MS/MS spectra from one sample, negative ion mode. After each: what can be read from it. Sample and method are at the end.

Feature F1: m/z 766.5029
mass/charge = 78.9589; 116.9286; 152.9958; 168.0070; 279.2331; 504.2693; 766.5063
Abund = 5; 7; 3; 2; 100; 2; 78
C42H73NO9P-; most likely C42H74NO9P as [M-H]-. No structure assigned. Class: Glycerophospholipids.
Structure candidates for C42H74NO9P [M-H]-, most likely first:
- CCCCCC=CCC=CCCCCCCCC(=O)OCC(COP(=O)(O)OCCNC=O)OC(=O)CCCCCCCC=CCC=CCCCCC (in silico): 0.15
- not listed: 0.85
Peaks:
- 766.5063: C42H73NO9P- (precursor)
- 279.2331: C18H31O2-
- 78.9589: O3P-

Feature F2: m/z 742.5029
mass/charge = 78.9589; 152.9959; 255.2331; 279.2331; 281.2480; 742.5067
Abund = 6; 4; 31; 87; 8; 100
C40H73NO9P-; most likely C40H74NO9P as [M-H]-. No structure assigned. Class: Glycerophospholipids.
Structure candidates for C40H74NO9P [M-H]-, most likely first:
- CCCCCC=CCC=CCCCCCCCC(=O)OC(COC(=O)CCCCCCCCCCCCCCC)COP(=O)(O)OCCNC=O (in silico): 0.06
- CCCCCC=CCC=CCCCCCCCC(=O)OC(COC(=O)CCCCCCCCCCCCCCC)COP(=O)(O)OCC(N)C=O (in silico): 0.03
- not listed: 0.91
Peaks:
- 742.5067: C40H73NO9P- (precursor)
- 281.2480: C18H33O2-
- 279.2331: C18H31O2-
- 255.2331: C16H31O2-
- 152.9959: C3H6O5P-
- 78.9589: O3P-

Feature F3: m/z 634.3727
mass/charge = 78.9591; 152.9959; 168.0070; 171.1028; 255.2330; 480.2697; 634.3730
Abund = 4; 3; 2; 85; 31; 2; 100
C31H57NO10P-; most likely C31H58NO10P as [M-H]-. No structure assigned. Class: Glycerophospholipids.
Structure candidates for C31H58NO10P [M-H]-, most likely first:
- CCCCCCCCCCCCCCCC(=O)OCC(COP(=O)(O)OCCNC=O)OC(=O)CCCCCCCC=O (in silico): 0.10
- not listed: 0.90
Peaks:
- 634.3730: C31H57NO10P- (precursor)
- 255.2330: C16H31O2-
- 171.1028: C9H15O3-
- 78.9591: O3P-

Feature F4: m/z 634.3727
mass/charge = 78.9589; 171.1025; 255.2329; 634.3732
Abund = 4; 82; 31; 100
C31H57NO10P-; most likely C31H58NO10P as [M-H]-. No structure assigned. Class: Glycerophospholipids.
Structure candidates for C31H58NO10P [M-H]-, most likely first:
- CCCCCCCCCCCCCCCC(=O)OCC(COP(=O)(O)OCCNC=O)OC(=O)CCCCCCCC=O (in silico): 0.10
- not listed: 0.90
Peaks:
- 634.3732: C31H57NO10P- (precursor)
- 255.2329: C16H31O2-
- 171.1025: C9H15O3-
- 78.9589: O3P-

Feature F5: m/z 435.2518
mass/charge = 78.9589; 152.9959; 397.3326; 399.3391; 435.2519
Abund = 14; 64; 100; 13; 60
Ion formula C21H40O7P-; adduct and structure open. A better scan would help confirm this.

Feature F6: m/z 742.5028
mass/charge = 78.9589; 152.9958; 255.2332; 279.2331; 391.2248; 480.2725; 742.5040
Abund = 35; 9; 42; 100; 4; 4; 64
C40H73NO9P-; most likely C40H74NO9P as [M-H]-. No structure assigned. Class: Glycerophospholipids.
Structure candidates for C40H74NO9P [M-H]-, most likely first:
- CCCCCC=CCC=CCCCCCCCC(=O)OC(COC(=O)CCCCCCCCCCCCCCC)COP(=O)(O)OCCNC=O (in silico): 0.06
- CCCCCC=CCC=CCCCCCCCC(=O)OC(COC(=O)CCCCCCCCCCCCCCC)COP(=O)(O)OCC(N)C=O (in silico): 0.03
- not listed: 0.91
Peaks:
- 742.5040: C40H73NO9P- (precursor)
- 480.2725: C22H43NO8P-
- 279.2331: C18H31O2-
- 255.2332: C16H31O2-
- 152.9958: C3H6O5P-
- 78.9589: O3P-

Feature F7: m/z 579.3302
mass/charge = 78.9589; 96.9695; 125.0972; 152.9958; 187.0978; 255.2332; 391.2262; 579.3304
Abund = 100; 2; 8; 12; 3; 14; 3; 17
Probably PA 25:1;O2, C28H53O10P, as [M-H]-.
Peaks:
- 579.3304: C28H52O10P- (precursor)
- 255.2332: C16H31O2-
- 152.9958: C3H6O5P-
- 125.0972: C8H13O-
- 78.9589: O3P-

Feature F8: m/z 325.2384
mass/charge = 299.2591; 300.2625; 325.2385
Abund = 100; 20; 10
Best ion formula, uncertain: C19H33O4-. Much of the strong signal is not assigned to this ion.

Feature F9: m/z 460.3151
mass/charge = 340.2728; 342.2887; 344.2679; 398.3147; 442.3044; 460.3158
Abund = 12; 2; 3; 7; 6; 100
Ion formula C28H43O5-; adduct and structure open. The selected precursor is its M+1 isotope peak.

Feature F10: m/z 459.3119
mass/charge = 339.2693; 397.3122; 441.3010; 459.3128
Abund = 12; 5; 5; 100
C28H43O5-; most likely C28H44O5 as [M-H]-. No structure assigned. Class: Steroids and steroid derivatives.
Structure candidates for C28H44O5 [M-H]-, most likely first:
- C=C1C(=CC=C2CCCC3(C)C2CCC3C(C)C(CCC(C)(C)O)C(=O)O)CC(O)CC1O: 0.08
- CCCCCCCCC=CCCCCCCCC=C1CC(C=C2CCOC2=O)(CO)OC1=O: 0.07
- C=C1CCC(O)CC1=CC=C1CCCC2(C)C1CCC2C(C)C(CC(O)C(C)(C)O)C(=O)O: 0.03
- C=C1C(=CC=C2CCCC3(C)C2CCC3C(C)C(CC(O)C(C)C)C(=O)O)CC(O)CC1O: 0.03
- not listed: 0.79
Peaks:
- 459.3128: C28H43O5- (precursor)
- 441.3010: C28H41O4- (loss of H2O)
- 397.3122: C27H41O2- (loss of CH2O3)
- 339.2693: C24H35O- (loss of C4H8O4)

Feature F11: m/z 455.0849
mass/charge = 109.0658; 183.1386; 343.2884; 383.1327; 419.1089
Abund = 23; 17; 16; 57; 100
Neutral losses: HCl to 419.1089. By mass alone: 109.0658 C7H9O-. No formula scored well. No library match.

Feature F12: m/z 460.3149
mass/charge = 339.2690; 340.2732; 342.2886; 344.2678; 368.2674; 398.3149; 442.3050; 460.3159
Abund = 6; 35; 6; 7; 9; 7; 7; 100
Ion formula C28H43O5-; adduct and structure open. The selected precursor is its M+1 isotope peak.

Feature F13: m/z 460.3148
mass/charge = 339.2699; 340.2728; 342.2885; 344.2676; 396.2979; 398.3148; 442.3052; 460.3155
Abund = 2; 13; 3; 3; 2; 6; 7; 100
Ion formula C28H43O5-; adduct and structure open. The selected precursor is its M+1 isotope peak.

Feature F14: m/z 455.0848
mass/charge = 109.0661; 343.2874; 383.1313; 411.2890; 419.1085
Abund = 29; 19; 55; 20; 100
Neutral losses: HCl to 419.1085. By mass alone: 109.0661 C7H9O-. No formula scored well. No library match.

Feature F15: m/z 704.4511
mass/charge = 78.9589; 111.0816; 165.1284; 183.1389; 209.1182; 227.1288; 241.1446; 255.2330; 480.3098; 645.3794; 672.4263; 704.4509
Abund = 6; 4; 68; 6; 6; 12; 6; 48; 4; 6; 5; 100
Probably PC 28:2;O2, C36H68NO10P, as [M-H]-.
Peaks:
- 704.4509: C36H67NO10P- (precursor)
- 672.4263: C35H63NO9P- (loss of CH4O)
- 645.3794: C33H58O10P- (loss of C3H9N)
- 480.3098: C23H47NO7P-
- 255.2330: C16H31O2-
- 241.1446: C13H21O4-
- 227.1288: C12H19O4-
- 209.1182: C12H17O3-
- 183.1389: C11H19O2-
- 165.1284: C11H17O-
- 111.0816: C7H11O-
- 78.9589: O3P-
